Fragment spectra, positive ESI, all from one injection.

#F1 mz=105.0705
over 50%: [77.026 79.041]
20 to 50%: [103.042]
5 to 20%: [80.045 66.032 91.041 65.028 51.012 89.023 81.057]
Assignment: Composition C8H9+; not identified further. A better scan would help confirm this. Eluted at 2.0 min.

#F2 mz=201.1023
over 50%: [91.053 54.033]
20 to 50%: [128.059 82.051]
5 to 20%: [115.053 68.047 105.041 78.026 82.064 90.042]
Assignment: Ion C12H13N2O+, likely [M+H]+ of C12H12N2O; structure open. Confidence 0.76. Eluted at 1.9 min.
Fragment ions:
115.053: C9H7+
91.053: C7H7+
82.064: C5H8N+
54.033: C3H4N+

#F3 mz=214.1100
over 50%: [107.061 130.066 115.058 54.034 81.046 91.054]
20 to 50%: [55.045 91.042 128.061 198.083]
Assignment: Small ions: 54.034 C3H4N+. No confident formula. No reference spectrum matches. Eluted at 1.8 min.

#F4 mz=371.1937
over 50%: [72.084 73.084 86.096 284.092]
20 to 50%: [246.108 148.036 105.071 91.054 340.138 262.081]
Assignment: Small ions: 91.054 C7H7+, 86.096 C5H12N+. No confident formula. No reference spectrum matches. Eluted at 1.7 min.

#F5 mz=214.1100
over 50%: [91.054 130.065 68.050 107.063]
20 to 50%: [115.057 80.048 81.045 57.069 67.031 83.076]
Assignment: Small ions: 68.050 C4H6N+, 57.069 C4H9+. No confident formula. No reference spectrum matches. Eluted at 1.8 min.

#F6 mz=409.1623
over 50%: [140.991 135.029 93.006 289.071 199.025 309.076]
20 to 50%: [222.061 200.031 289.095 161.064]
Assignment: Tentative composition C22H26NaO6+. A better scan would help confirm this. Eluted at 1.9 min.

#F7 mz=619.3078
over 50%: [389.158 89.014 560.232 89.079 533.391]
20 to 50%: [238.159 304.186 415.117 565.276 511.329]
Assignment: Mass differences fit 3 H2O to 565.276, C3H9N to 560.232. No confident formula. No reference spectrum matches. Eluted at 2.2 min.

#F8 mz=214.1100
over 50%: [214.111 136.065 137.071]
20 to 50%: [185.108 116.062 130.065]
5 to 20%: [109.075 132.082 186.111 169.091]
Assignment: No confident formula. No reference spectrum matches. Eluted at 1.8 min.

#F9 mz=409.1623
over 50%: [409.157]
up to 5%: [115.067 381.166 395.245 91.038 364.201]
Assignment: Tentative composition C22H26NaO6+. A better scan would help confirm this. Eluted at 1.9 min.

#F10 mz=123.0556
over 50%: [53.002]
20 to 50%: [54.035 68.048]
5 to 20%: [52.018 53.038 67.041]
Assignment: Tentative composition C6H7N2O+. Confidence 0.50. Eluted at 1.8 min.
Fragment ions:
68.048: C4H6N+
54.035: C3H4N+
53.038: C4H5+
53.002: C3HO+
52.018: C3H2N+
Chance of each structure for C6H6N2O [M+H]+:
1,4,7-oxadiazonine, C1=COC=CN=CC=N1, p=0.12
not listed, p=0.88

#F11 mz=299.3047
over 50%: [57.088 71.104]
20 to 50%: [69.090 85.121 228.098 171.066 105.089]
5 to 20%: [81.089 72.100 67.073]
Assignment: Composition C18H39N2O+; not identified further. A better scan would help confirm this. Much of the strong signal is not assigned to this ion. Eluted at 2.2 min.

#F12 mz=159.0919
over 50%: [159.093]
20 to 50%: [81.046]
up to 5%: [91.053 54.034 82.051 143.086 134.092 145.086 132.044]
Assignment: Composition C10H11N2+; not identified further. A better scan would help confirm this. Eluted at 1.8 min.

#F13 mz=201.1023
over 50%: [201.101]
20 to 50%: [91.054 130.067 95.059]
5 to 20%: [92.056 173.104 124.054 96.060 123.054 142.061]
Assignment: Composition C12H13N2O+; not identified further. A better scan would help confirm this. Eluted at 1.9 min.

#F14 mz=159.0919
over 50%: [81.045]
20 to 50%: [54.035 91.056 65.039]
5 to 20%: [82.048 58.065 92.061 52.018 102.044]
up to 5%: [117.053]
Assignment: Tentatively 5-benzyl-1H-imidazole, c1ccc(Cc2cnc[nH]2)cc1 (C10H10N2, [M+H]+). A better scan would help confirm this. Confidence 0.57. Eluted at 1.8 min.
Fragment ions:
81.045: C4H5N2+
65.039: C5H5+
54.035: C3H4N+
52.018: C3H2N+
Chance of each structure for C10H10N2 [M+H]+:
5-benzyl-1H-imidazole, c1ccc(Cc2cnc[nH]2)cc1, p=0.57
not listed, p=0.43

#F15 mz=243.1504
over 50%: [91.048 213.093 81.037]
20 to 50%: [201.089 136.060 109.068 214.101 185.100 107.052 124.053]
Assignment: Tentative composition C15H19N2O+. A better scan would help confirm this. Much of the strong signal is not assigned to this ion. Eluted at 1.9 min.

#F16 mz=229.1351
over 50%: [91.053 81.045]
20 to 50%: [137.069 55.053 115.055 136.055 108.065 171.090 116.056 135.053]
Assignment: Ion C14H17N2O+, likely [M+H]+ of C14H16N2O; structure open. A better scan would help confirm this. Confidence 0.77. Eluted at 1.9 min.
Fragment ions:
171.090: C11H11N2+
137.069: C7H9N2O+
115.055: C9H7+
91.053: C7H7+
81.045: C4H5N2+
55.053: C4H7+
Chance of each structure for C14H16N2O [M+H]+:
Aureusimine B, CC(C)c1ncc(Cc2ccccc2)[nH]c1=O, p=0.14
not listed, p=0.86

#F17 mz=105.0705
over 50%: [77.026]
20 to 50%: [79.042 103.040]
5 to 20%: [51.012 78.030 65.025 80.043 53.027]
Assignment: Composition C8H9+; not identified further. A better scan would help confirm this. Much of the strong signal is not assigned to this ion. Eluted at 2.0 min.

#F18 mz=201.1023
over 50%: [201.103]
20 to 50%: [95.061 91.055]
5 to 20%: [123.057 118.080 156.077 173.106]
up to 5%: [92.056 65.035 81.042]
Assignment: Ion C12H13N2O+, likely [M+H]+ of C12H12N2O; structure open. Confidence 0.90. Eluted at 1.8 min.
Fragment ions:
201.103: precursor
173.106: C11H13N2+
123.057: C6H7N2O+
95.061: C5H7N2+
91.055: C7H7+
Chance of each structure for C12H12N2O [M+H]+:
3-benzyl-5-methyl-1H-pyrazin-2-one, Cc1c[nH]c(=O)c(Cc2ccccc2)n1, p=0.23
not listed, p=0.77

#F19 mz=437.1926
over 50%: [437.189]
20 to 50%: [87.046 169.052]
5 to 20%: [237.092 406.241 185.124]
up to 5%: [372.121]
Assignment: Tentative composition C24H30NaO6+. This ion alone may not settle the call. Eluted at 2.1 min.

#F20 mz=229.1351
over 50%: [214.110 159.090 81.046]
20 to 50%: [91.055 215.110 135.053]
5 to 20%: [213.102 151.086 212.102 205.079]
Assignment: Ion C14H17N2O+, likely [M+H]+ of C14H16N2O; structure open. A better scan would help confirm this. Confidence 0.86. Eluted at 1.8 min.
Fragment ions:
213.102: C13H13N2O+
159.090: C10H11N2+
151.086: C8H11N2O+
135.053: C7H7N2O+
91.055: C7H7+
Chance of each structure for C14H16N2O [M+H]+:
Aureusimine B, CC(C)c1ncc(Cc2ccccc2)[nH]c1=O, p=0.15
not listed, p=0.85

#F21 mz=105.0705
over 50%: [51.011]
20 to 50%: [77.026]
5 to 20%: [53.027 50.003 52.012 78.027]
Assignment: Tentative composition C8H9+. Much of the strong signal is not assigned to this ion. Eluted at 2.0 min.

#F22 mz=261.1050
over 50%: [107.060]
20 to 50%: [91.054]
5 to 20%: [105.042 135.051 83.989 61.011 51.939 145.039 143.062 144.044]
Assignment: Small ions: 91.054 C7H7+. Tentative formulas, best first: C14H17N2OS+ 0.44. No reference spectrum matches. Eluted at 1.7 min.

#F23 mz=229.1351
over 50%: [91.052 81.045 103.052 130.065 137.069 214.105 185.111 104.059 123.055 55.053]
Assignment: Tentative composition C14H17N2O+. A better scan would help confirm this. Eluted at 1.8 min.

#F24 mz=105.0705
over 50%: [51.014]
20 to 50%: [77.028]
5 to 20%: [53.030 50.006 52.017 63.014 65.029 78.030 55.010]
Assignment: Tentative composition C8H9+. A better scan would help confirm this. Much of the strong signal is not assigned to this ion. Eluted at 2.0 min.

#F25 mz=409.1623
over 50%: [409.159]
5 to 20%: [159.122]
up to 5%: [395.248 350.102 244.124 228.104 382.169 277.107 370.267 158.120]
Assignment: Tentative composition C22H26NaO6+. A better scan would help confirm this. Eluted at 2.1 min.

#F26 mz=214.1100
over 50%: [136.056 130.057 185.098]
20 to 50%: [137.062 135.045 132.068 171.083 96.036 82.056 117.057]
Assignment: No confident formula. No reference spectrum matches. Eluted at 1.9 min.

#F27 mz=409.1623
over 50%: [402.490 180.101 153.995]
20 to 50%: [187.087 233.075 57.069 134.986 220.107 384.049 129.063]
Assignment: Tentative composition C22H26NaO6+. A better scan would help confirm this. Much of the strong signal is not assigned to this ion. Eluted at 2.1 min.

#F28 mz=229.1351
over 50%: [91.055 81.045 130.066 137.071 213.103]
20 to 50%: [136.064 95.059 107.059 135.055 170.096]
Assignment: Ion C14H17N2O+, likely [M+H]+ of C14H16N2O; structure open. A better scan would help confirm this. Confidence 0.82. Eluted at 1.8 min.
Fragment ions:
213.103: C13H13N2O+
170.096: C12H12N+
137.071: C7H9N2O+
135.055: C7H7N2O+
107.059: C6H7N2+
95.059: C5H7N2+
91.055: C7H7+
81.045: C4H5N2+
Chance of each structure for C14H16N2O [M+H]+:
Aureusimine B, CC(C)c1ncc(Cc2ccccc2)[nH]c1=O, p=0.15
not listed, p=0.85

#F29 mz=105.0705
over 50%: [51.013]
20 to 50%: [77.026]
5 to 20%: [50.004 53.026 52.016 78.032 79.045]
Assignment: Composition C8H9+; not identified further. A better scan would help confirm this. Much of the strong signal is not assigned to this ion. Eluted at 2.0 min.

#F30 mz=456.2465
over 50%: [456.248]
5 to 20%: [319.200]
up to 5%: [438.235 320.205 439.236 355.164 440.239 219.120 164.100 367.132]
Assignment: Mass differences fit H2O to 438.235. Tentative formulas, best first: C19H38NO11+ 0.30. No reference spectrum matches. Eluted at 1.8 min.

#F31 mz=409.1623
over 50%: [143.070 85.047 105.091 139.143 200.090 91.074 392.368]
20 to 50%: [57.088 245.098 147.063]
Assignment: Tentative composition C22H26NaO6+. A better scan would help confirm this. Much of the strong signal is not assigned to this ion. Eluted at 2.0 min.

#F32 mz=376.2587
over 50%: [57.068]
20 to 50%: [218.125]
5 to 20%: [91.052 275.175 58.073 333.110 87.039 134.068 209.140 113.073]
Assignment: Tentatively CC(C)(C)C(=O)Nc1cc(NC(=O)C(C)(C)C)cc(NC(=O)C(C)(C)C)c1 (C21H33N3O3, [M+H]+). A better scan would help confirm this. Confidence 0.60. Eluted at 2.1 min.
Fragment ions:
275.175: C16H23N2O2+
57.068: C4H9+
Chance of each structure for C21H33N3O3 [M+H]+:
CC(C)(C)C(=O)Nc1cc(NC(=O)C(C)(C)C)cc(NC(=O)C(C)(C)C)c1, p=0.60
not listed, p=0.40

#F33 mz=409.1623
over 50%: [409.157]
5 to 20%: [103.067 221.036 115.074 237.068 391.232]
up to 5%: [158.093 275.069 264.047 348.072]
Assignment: Tentative composition C22H26NaO6+. A better scan would help confirm this. Confidence 0.72. Eluted at 1.9 min.
Fragment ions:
409.157: precursor
275.069: C16H12NaO3+
115.074: C6H11O2+

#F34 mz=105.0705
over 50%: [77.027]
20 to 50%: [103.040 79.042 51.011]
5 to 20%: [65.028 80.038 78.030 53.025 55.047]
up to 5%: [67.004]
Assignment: Composition C8H9+; not identified further. A better scan would help confirm this. Much of the strong signal is not assigned to this ion. Eluted at 2.0 min.

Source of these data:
Organism or sample type: Antarctic bacteria
Mass spectrometer: Agilent QTOF
Study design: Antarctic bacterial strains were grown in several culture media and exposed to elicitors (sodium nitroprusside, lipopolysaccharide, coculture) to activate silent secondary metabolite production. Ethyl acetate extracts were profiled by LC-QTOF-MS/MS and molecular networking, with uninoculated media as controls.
This injection: medium: YES; treatment: sodium nitroprusside (SNP)
Project: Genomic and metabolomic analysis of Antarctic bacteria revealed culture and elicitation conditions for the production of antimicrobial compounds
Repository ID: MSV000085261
